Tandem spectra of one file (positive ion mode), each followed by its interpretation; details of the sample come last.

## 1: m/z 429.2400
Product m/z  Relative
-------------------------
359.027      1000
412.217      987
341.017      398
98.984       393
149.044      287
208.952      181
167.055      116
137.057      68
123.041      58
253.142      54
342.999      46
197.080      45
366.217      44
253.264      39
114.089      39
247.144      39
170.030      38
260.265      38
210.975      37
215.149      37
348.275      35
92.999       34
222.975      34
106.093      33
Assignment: Reads as siloxane background ion. Eluted at 9.6 min.

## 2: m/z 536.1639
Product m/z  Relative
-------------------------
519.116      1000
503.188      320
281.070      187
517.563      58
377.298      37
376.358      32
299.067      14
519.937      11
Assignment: Reads as siloxane background ion. This scan alone may not settle the call. Eluted at 9.7 min.

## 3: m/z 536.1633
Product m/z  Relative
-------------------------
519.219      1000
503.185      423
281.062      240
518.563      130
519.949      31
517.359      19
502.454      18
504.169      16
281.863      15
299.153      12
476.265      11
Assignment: Reads as siloxane background ion. This scan alone may not settle the call. Eluted at 7.0 min.

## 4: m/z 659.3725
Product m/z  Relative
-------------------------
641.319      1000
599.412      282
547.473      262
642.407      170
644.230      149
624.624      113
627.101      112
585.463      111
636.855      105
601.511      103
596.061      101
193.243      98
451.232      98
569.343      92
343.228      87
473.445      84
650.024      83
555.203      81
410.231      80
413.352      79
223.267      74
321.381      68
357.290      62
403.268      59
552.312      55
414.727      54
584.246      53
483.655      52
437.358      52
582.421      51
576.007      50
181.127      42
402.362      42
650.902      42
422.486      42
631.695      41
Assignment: Composition C32H55N2O12+; not identified further. This ion alone may not settle the call. Much of the strong signal is not assigned to this ion. Eluted at 9.5 min.

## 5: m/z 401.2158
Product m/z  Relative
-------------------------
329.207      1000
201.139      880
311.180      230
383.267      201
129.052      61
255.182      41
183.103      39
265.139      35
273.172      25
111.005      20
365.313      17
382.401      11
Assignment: Composition C20H33O8+; not identified further. This scan alone may not settle the call. Much of the strong signal is not assigned to this ion. Eluted at 7.7 min.

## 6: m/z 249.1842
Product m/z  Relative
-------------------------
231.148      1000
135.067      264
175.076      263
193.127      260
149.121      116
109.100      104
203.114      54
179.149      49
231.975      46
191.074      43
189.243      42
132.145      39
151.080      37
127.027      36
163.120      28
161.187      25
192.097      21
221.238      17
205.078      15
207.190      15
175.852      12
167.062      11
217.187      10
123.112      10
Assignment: Composition C16H25O2+; not identified further. This scan alone may not settle the call. Much of the strong signal is not assigned to this ion. Eluted at 9.6 min.

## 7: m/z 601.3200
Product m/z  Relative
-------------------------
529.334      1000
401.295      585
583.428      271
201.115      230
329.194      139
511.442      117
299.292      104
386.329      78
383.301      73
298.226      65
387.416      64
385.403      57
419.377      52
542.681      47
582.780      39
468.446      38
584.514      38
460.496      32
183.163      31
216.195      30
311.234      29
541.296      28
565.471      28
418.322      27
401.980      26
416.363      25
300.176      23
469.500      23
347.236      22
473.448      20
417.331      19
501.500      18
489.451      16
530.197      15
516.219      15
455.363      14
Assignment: Ion formula probably C30H49O12+. This scan alone may not settle the call. Eluted at 9.7 min.

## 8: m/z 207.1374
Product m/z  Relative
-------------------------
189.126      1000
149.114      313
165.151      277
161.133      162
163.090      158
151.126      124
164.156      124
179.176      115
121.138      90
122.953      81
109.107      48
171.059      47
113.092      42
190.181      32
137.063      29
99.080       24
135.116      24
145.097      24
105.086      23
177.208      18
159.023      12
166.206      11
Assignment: Ion formula probably C13H19O2+. Eluted at 6.2 min.

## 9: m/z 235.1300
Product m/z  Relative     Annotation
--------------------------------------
217.122      1000         C14H17O2+ (loss of H2O)
235.133      517          C14H19O3+ precursor
179.070      400          C10H11O3+ (loss of C4H8)
189.127      334          C13H17O+ (loss of CH2O2)
149.060      240          C9H9O2+ (loss of C5H10O)
95.049       104          C6H7O+
113.060      91           C6H9O2+
189.091      82           C12H13O2+ (loss of C2H6O)
123.080      61           C8H11O+
161.096      53           C11H13O+ (loss of C3H6O2)
147.080      50           C10H11O+ (loss of C4H8O2)
135.080      44           C9H11O+
151.075      42           C9H11O2+ (loss of C5H8O)
175.112      37
163.112      24
193.021      20
151.039      17
105.034      17
217.164      16
178.159      15
121.028      13
149.096      12
165.091      12
133.065      11
107.049      11
179.106      10
Assignment: C14H19O3+; most likely C14H18O3 as [M+H]+. No structure assigned. Eluted at 8.9 min.

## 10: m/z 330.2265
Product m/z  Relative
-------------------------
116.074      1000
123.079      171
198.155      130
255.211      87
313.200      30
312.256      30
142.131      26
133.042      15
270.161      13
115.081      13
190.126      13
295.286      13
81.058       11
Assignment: Ion formula probably C17H32NO5+. Much of the strong signal is not assigned to this ion. Eluted at 7.7 min.

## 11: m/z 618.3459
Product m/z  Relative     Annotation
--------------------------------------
201.112      1000         C10H17O4+
129.054      349          C6H9O3+
183.101      323          C10H15O3+
111.044      309          C6H7O2+
401.216      246          C20H33O8+
255.159      172          C14H23O4+
329.159      146          C16H25O7+
101.060      86           C5H9O2+
147.065      78           C6H11O4+
311.148      64           C16H23O6+
383.205      60           C20H31O7+
601.321      30
511.253      20
273.169      16
293.138      15
529.262      14
455.262      10
Assignment: [M+NH4]+ of C30H48O12, probably (AA-BD)3 cyclic, O=C1CCCCC(=O)OCCCCOC(=O)CCCCC(=O)OCCCCOC(=O)CCCCC(=O)OCCCCO1. Likely class: Carboxylic acids and derivatives. Eluted at 9.5 min.
Possible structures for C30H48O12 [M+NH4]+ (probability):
(AA-BD)3 cyclic, O=C1CCCCC(=O)OCCCCOC(=O)CCCCC(=O)OCCCCOC(=O)CCCCC(=O)OCCCCO1: 82%
other: 18%

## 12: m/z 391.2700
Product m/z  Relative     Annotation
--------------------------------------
373.261      1000         C21H33N4O2+ (loss of H2O)
289.189      341          C17H25N2O2+
307.209      196
374.136      90
148.984      81
279.208      70           C16H27N2O2+
113.099      32
334.216      16
333.233      13
166.920      13
261.112      12
372.438      12
Assignment: C21H35N4O3+; most likely C21H34N4O3 as [M+H]+. No structure assigned. This scan alone may not settle the call. Eluted at 6.4 min.
Possible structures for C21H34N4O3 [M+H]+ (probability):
CCCCC(=O)Nc1cc(NC(=O)CCCC)c(NC(=O)CCCC)cc1N (in silico): 11%
CC(C)(C)C(=O)Nc1cc(NC(=O)C(C)(C)C)c(NC(=O)C(C)(C)C)cc1N (in silico): 5%
other: 84%

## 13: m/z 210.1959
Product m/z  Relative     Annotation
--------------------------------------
153.138      1000         C9H17N2+ (loss of C3H7N)
138.127      148          C9H16N+ (loss of C3H8N2)
193.170      100          C12H21N2+ (loss of NH3)
192.136      92
164.107      73
149.120      71
98.096       69           C6H12N+
151.123      61           C9H15N2+ (loss of C3H9N)
192.150      52
136.113      47           C9H14N+ (loss of C3H10N2)
178.122      45
150.129      45
148.112      39
113.107      39
150.092      36
168.138      35
182.080      29
96.081       28
182.007      25
174.136      22
192.113      21
152.113      21
167.995      19
164.152      18
193.097      18
135.115      17
167.152      17
192.098      17
110.060      17
109.101      16
153.109      15
175.148      15
97.065       14
109.064      13
168.107      13
111.079      13
Assignment: C12H24N3+; most likely C12H23N3 as [M+H]+. No structure assigned. Eluted at 6.4 min.

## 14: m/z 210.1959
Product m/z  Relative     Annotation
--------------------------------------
153.138      1000         C9H17N2+ (loss of C3H7N)
164.106      131
138.127      124          C9H16N+ (loss of C3H8N2)
149.119      103          C10H15N+•
98.096       97           C6H12N+
193.170      95           C12H21N2+ (loss of NH3)
148.112      94
192.137      78
150.128      68           C10H16N+ (loss of C2H8N2)
178.122      65
96.081       62           C6H10N+
168.137      60
136.112      58           C9H14N+ (loss of C3H10N2)
151.123      56           C9H15N2+ (loss of C3H9N)
150.091      53
113.107      38
192.100      35
167.154      33
167.993      31
152.107      30
132.052      25
153.110      24
108.081      20
128.070      19
110.096      17
168.102      17
193.133      17
154.094      16
95.085       15
121.101      15
178.159      14
131.048      13
135.117      13
124.112      13
110.060      12
Assignment: C12H24N3+; most likely C12H23N3 as [M+H]+. No structure assigned. Eluted at 7.5 min.

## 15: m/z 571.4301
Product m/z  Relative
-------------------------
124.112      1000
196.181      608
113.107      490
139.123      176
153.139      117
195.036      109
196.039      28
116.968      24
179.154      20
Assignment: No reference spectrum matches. No formula scored well. By mass alone: 153.139 C9H17N2+, 139.123 C8H15N2+, 124.112 C8H14N+, 113.107 C6H13N2+. Eluted at 8.4 min.

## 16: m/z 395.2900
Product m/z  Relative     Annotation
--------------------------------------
378.265      1000         C22H36NO4+ (loss of NH3)
375.055      49
106.032      41
300.766      41
357.684      41
103.994      40
112.897      40
99.079       38
Assignment: Ion formula probably C22H39N2O4+. This scan alone may not settle the call. Eluted at 8.1 min.

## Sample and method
Sample origin: Homo sapiens
MS platform: LTQ Orbitrap Velos
Material: primary human airway epithelial cells
Treatment: mock infection
Extract: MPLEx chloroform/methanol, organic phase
Time: 48 h
Method: lipidomics, positive mode, LTQ Orbitrap Velos, HSS T3 column
Dataset: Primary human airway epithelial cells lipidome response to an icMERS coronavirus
